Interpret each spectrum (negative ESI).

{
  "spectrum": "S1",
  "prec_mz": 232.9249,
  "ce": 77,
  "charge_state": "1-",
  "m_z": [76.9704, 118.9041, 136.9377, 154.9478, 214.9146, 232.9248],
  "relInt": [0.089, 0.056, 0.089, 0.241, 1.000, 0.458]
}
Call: Reads as inorganic or metal-containing ion. RT = 17.5 min

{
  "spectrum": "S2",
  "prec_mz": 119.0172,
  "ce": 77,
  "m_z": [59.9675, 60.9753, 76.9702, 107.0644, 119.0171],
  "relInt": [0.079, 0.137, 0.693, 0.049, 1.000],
  "annotation": ["", "CHOS- loss of C3H6O", "CHO2S- loss of C3H6", "", "C4H7O2S- (precursor)"]
}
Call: Tentative composition C4H7O2S-. RT = 17.5 min

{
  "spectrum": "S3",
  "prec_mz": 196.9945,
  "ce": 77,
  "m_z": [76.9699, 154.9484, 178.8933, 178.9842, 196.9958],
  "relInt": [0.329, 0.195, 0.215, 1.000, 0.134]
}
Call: Reads as inorganic or metal-containing ion. RT = 17.5 min

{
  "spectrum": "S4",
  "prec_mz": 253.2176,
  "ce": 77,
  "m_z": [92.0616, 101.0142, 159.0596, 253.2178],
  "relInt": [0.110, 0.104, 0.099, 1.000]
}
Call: The ion is C16H29O2-. RT = 17.5 min

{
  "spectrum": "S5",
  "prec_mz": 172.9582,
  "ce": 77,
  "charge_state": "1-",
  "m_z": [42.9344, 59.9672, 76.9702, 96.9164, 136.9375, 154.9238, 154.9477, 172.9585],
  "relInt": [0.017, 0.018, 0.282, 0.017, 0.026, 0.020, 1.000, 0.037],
  "annotation": ["", "", "CHO2S- loss of CH4O3S", "", "", "", "C2H3O4S2- loss of H2O", "C2H5O5S2- (precursor)"]
}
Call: Tentative composition C2H5O5S2-. Another ion of the same compound would help confirm this. RT = 17.5 min

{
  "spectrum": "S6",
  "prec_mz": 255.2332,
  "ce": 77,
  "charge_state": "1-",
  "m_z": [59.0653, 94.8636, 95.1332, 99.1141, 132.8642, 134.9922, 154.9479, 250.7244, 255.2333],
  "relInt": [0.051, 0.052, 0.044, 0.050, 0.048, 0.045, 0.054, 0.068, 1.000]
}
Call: Tentative composition C16H31O2-. RT = 17.5 min

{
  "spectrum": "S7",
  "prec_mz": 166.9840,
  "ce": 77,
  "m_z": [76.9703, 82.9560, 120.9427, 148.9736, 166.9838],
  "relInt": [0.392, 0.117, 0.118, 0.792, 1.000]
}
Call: Reads as inorganic or metal-containing ion. RT = 17.5 min

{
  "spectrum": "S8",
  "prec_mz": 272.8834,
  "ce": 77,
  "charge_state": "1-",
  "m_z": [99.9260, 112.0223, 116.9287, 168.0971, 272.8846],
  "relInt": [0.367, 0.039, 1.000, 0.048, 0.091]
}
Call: Reads as inorganic or metal-containing ion. RT = 17.5 min

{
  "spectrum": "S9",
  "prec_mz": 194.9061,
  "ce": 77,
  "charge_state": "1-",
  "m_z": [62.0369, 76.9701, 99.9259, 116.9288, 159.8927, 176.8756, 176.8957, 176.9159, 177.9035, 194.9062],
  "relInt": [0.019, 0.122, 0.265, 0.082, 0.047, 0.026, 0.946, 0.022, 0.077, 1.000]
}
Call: Reads as inorganic or metal-containing ion. RT = 17.5 min

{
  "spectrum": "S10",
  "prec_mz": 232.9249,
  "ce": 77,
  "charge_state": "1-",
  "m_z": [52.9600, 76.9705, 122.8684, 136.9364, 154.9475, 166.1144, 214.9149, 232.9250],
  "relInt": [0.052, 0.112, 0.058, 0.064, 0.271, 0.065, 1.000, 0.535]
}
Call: Reads as inorganic or metal-containing ion. RT = 17.6 min

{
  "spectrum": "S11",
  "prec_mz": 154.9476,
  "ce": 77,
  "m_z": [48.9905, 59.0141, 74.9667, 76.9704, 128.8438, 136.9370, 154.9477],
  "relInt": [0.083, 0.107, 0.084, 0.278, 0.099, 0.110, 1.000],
  "annotation": ["", "C2H3O2- loss of O2S2", "", "CHO2S- loss of CH2O2S", "", "C2HO3S2- loss of H2O", "C2H3O4S2- (precursor)"]
}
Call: The ion is C2H3O4S2-. A better scan would help confirm this. The spectrum may be mixed. RT = 17.6 min

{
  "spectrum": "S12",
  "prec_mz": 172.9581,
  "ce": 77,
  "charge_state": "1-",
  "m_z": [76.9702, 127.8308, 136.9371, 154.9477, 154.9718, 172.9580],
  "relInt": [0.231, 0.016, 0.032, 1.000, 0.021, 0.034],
  "annotation": ["CHO2S- loss of CH4O3S", "", "", "C2H3O4S2- loss of H2O", "", "C2H5O5S2- (precursor)"]
}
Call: Tentative composition C2H5O5S2-. Another ion of the same compound would help confirm this. RT = 17.6 min

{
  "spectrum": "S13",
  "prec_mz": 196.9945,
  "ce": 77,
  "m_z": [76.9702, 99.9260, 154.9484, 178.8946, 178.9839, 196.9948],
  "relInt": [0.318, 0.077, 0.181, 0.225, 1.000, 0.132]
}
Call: Reads as inorganic or metal-containing ion. RT = 17.6 min

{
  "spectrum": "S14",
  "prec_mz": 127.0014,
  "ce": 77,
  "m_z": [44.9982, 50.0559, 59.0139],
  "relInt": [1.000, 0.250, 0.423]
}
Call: Reads as salt cluster ion (C3H4O4Na-). A better scan would help confirm this. The spectrum may be mixed. RT = 17.6 min

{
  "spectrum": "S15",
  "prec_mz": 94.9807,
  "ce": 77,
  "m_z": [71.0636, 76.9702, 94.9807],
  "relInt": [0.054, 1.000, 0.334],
  "annotation": ["", "CHO2S- loss of H2O", "CH3O3S- (precursor)"]
}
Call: The ion is CH3O3S-. A better scan would help confirm this. RT = 17.6 min.
Possible structures for CH4O3S [M-H]- (probability): Methanesulfonic acid, CS(=O)(=O)O: 0.26 | C=S(=O)(O)O: 0.03 | other: 0.71

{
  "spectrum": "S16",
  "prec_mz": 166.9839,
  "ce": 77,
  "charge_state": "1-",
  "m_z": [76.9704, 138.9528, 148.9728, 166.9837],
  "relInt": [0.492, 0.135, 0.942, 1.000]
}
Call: Reads as inorganic or metal-containing ion. RT = 17.6 min

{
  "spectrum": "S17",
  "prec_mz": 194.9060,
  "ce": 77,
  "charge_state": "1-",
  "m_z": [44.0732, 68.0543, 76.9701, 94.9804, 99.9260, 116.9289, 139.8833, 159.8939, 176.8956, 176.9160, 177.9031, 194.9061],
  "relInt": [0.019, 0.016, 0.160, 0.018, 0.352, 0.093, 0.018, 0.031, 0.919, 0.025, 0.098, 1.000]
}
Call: Reads as inorganic or metal-containing ion. RT = 17.6 min

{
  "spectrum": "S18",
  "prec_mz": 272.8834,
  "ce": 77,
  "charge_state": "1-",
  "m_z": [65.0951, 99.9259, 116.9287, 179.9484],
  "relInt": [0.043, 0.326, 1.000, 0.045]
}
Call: Reads as inorganic or metal-containing ion. RT = 17.6 min

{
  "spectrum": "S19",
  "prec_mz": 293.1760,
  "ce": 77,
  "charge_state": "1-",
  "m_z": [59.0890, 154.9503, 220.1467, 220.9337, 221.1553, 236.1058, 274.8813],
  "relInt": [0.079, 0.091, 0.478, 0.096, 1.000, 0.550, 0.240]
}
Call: Ranked ion formulas (unconfirmed): C17H25O4- 0.86. RT = 17.6 min

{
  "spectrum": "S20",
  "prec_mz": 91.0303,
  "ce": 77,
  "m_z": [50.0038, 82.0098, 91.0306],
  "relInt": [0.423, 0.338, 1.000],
  "annotation": ["C3N- loss of C2H3N", "", "C5H3N2- (precursor)"]
}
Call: Likely formula C5H4N2 ([M-H]-, ion C5H3N2-). A better scan would help confirm this. RT = 17.6 min.
Possible structures for C5H4N2 [M-H]- (probability): Pyrrole-2-carbonitrile, N#Cc1ccc[nH]1: 0.34 | 1H-pyrrole-3-carbonitrile, N#Cc1cc[nH]c1: 0.07 | pent-2-enedinitrile, N#CC=CCC#N: 0.03 | other: 0.56

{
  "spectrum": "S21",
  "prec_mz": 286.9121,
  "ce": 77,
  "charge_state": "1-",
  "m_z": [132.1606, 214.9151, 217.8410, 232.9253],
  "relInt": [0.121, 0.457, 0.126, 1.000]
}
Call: Reads as inorganic or metal-containing ion. RT = 17.6 min

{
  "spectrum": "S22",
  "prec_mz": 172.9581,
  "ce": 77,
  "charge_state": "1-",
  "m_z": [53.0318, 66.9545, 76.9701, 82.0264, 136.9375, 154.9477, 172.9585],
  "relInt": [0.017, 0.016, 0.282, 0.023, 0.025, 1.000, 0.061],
  "annotation": ["", "", "CHO2S- loss of CH4O3S", "", "", "C2H3O4S2- loss of H2O", "C2H5O5S2- (precursor)"]
}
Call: Tentative composition C2H5O5S2-. Another ion of the same compound would help confirm this. RT = 17.6 min

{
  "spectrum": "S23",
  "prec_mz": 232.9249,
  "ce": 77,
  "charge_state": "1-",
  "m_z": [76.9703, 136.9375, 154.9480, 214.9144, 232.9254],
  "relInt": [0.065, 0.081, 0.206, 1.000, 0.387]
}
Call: Reads as inorganic or metal-containing ion. RT = 17.6 min

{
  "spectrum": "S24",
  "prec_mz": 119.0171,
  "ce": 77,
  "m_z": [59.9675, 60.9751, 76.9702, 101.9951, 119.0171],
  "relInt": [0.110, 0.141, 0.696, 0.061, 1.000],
  "annotation": ["", "CHOS- loss of C3H6O", "CHO2S- loss of C3H6", "", "C4H7O2S- (precursor)"]
}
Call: Tentative composition C4H7O2S-. Likely class: Sulfonyls. RT = 17.6 min

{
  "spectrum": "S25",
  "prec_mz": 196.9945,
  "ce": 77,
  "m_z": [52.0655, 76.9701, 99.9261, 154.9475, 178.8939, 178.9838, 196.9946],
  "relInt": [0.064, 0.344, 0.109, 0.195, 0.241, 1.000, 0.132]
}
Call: Reads as inorganic or metal-containing ion. RT = 17.6 min

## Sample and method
Source: Escherichia coli
Mass spectrometer: Thermo Orbitrap Exploris 240
Preparation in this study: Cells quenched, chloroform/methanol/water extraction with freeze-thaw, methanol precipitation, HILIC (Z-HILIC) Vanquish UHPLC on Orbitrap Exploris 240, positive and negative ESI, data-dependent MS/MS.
Material: bacterial cell pellet
Time: 2 h
Dose: 4x MIC
Strain: clinical isolate
Dataset: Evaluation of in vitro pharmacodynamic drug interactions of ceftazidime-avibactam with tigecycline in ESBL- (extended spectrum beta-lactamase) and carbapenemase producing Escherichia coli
